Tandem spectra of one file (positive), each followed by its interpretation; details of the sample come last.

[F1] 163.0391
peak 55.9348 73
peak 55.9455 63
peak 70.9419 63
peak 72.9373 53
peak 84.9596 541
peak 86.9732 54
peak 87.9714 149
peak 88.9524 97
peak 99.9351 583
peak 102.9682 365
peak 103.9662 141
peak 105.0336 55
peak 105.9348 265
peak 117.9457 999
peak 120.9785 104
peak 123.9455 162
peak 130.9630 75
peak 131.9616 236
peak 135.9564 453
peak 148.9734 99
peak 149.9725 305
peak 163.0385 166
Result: Reads as inorganic or metal-containing ion. Confidence 0.80. Retention time: 10.9 min.

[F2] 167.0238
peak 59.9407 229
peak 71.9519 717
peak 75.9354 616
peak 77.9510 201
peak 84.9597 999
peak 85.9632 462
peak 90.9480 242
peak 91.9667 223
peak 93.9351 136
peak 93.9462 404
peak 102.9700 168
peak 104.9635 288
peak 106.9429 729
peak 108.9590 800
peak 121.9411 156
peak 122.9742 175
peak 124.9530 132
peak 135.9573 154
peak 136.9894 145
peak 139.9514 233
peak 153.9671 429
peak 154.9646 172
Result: Reads as inorganic or metal-containing ion. Confidence 0.80. Retention time: 10.9 min.

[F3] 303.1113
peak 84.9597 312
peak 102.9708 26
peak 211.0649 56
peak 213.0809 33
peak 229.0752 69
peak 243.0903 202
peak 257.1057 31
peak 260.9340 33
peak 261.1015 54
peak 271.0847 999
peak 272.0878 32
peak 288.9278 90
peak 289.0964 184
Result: Probably not a sample metabolite as such: calcium adduct ion, CaC12H23O6+. Confidence 0.62. Retention time: 10.9 min.

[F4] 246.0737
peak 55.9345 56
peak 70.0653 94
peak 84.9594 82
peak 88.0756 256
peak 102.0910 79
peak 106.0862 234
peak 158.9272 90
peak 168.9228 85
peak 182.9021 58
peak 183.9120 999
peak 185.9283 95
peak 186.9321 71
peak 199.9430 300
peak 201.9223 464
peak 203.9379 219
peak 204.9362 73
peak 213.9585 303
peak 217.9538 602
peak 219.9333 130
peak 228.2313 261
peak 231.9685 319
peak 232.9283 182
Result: Unknown. Retention time: 10.9 min.

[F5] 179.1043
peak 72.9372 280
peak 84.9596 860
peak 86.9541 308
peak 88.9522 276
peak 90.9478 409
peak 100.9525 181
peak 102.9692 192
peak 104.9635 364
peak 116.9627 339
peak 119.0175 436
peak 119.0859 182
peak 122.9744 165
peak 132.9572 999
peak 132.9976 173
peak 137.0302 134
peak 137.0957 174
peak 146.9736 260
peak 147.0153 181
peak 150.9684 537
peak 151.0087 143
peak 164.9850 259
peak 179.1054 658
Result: Best ion formula, uncertain: C9H16NaO2+. Possibly formed in the source. Much of the strong signal is not assigned to this ion. Retention time: 11.0 min.

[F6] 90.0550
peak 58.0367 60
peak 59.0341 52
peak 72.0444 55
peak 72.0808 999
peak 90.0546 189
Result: Composition C3H8NO2+; not identified further. Much of the strong signal is not assigned to this ion. Retention time: 11.0 min.

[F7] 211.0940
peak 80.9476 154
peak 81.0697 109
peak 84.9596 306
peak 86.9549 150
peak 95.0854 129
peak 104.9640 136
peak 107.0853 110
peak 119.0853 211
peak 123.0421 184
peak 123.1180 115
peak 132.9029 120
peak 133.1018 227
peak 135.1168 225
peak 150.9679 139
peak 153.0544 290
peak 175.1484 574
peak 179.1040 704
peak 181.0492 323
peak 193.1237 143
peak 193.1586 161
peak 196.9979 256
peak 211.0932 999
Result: Best ion formula, uncertain: C9H16NaO4+. Retention time: 11.0 min.

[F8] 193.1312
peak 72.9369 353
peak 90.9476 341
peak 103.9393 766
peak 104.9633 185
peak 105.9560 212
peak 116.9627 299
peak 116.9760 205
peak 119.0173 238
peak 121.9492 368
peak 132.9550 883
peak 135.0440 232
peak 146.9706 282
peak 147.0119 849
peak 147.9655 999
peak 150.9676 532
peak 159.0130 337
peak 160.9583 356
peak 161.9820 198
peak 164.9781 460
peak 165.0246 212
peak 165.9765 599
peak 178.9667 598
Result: Reads as inorganic or metal-containing ion. Confidence 0.80. Retention time: 11.0 min.

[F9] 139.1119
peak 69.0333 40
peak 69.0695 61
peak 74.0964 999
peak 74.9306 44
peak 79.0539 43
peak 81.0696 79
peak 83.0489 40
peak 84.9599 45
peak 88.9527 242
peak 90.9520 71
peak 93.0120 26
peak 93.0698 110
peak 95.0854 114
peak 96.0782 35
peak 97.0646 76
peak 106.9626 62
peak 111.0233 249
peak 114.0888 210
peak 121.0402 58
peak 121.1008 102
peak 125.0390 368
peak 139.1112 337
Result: Best ion formula, uncertain: C9H15O+. Much of the strong signal is not assigned to this ion. Retention time: 11.0 min.

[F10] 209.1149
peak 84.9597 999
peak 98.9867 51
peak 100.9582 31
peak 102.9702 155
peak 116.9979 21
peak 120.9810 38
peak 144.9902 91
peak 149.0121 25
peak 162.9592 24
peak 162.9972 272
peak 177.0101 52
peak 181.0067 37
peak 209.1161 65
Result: Best ion formula, uncertain: C10H18NaO3+. This ion alone may not settle the call. Much of the strong signal is not assigned to this ion. Retention time: 11.0 min.

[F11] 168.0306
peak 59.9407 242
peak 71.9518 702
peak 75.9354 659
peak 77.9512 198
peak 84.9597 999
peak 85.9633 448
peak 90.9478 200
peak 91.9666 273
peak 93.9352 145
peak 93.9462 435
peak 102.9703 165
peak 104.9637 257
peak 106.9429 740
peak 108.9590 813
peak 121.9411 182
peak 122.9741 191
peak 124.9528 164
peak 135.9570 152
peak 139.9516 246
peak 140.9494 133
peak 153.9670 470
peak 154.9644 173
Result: Reads as inorganic or metal-containing ion. Confidence 0.80. Retention time: 11.0 min.

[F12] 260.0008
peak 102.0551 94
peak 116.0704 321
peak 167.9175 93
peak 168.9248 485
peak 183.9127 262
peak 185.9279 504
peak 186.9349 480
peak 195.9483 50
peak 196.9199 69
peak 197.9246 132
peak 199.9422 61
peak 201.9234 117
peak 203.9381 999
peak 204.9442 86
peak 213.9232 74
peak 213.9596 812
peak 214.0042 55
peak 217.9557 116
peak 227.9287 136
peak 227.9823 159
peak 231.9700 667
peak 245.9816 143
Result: Reads as inorganic or metal-containing ion. Confidence 0.80. Retention time: 11.0 min.

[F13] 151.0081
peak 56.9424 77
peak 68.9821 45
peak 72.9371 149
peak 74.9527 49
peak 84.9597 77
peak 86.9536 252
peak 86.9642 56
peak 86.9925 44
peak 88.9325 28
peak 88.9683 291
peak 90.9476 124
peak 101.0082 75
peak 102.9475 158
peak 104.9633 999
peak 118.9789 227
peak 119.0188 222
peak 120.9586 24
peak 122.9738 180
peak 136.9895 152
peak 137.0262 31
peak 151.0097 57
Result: Reads as inorganic or metal-containing ion. Confidence 0.80. Retention time: 11.0 min.

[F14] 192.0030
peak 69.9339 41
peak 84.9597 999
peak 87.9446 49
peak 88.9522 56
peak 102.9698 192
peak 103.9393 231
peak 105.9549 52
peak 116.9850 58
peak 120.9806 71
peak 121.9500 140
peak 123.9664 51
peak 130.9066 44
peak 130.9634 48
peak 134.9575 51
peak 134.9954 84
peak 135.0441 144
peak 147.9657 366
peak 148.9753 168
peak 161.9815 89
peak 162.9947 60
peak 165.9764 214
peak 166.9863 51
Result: Reads as inorganic or metal-containing ion. Confidence 0.80. Retention time: 11.0 min.

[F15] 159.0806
peak 72.0443 161
peak 81.0334 99 C5H5O+ loss of C6H6
peak 90.9768 271
peak 91.0542 999 C7H7+ loss of C4H4O
peak 92.0563 47
peak 96.9621 50
peak 99.0035 33
peak 112.9545 39
peak 113.0188 310
peak 114.0548 109
peak 115.0535 38
peak 116.9653 69
peak 117.0695 82 C9H9+ loss of C2H2O
peak 127.0346 513
peak 129.0699 270 C10H9+ loss of CH2O
peak 130.9827 131
peak 131.0854 646 C10H11+ loss of CO
peak 141.0701 153 C11H9+ loss of H2O
peak 144.0570 44
peak 144.9993 101
peak 145.9667 32
peak 159.0796 527 C11H11O+ (precursor)
Result: C11H11O+; most likely C11H10O as [M+H]+. No structure assigned. Confidence 0.75. Retention time: 11.0 min.

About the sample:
Organism or sample type: Mus musculus
Acquired on: Q Exactive HF
Material: pancreatic islets
Study: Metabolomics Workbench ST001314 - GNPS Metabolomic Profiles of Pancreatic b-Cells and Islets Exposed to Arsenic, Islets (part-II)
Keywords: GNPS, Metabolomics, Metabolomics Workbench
